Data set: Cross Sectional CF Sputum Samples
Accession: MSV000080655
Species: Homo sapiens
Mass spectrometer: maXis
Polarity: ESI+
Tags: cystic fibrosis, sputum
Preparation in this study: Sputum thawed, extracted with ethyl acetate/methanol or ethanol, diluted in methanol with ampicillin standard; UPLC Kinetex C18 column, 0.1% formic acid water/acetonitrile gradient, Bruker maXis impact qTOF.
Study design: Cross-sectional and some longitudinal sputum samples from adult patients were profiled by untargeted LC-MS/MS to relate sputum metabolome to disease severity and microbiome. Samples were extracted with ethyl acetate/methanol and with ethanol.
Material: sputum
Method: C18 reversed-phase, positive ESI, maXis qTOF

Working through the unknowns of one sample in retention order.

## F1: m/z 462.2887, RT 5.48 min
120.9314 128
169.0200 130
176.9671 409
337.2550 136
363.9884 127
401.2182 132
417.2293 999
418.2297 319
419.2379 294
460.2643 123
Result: Mass differences fit C2H7N to 417.2293.

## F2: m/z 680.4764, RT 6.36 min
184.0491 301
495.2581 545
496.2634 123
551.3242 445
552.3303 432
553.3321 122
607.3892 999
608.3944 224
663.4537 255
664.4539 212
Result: Likely Tris(2,4-di-tert-butylphenyl)phosphate, CC(C)(C)c1ccc(OP(=O)(Oc2ccc(C(C)(C)C)cc2C(C)(C)C)Oc2ccc(C(C)(C)C)cc2C(C)(C)C)c(C(C)(C)C)c1 (C42H63O4P, [M+NH4]+).

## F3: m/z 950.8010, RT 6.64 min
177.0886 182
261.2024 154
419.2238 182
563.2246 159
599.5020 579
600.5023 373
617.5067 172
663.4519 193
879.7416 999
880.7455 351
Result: Ion formula probably C57H108NO9+. A better scan would help confirm this.

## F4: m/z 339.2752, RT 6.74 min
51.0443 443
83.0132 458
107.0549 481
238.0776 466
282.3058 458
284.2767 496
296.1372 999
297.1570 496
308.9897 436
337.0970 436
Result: Low-mass fragments fit 83.0132 C4H3O2+.

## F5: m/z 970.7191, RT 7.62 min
232.0664 309 C5H14NO9+
264.2525 238
265.2526 288 C18H33O+
437.3080 268
610.5923 375 C42H76NO+
611.5880 295
628.5992 999
629.5944 506
630.6077 255
803.1823 238
Result: Likely the lipid Hex2Cer 42:3;O2 (C54H99NO13, [M+H]+). (p = 0.74)
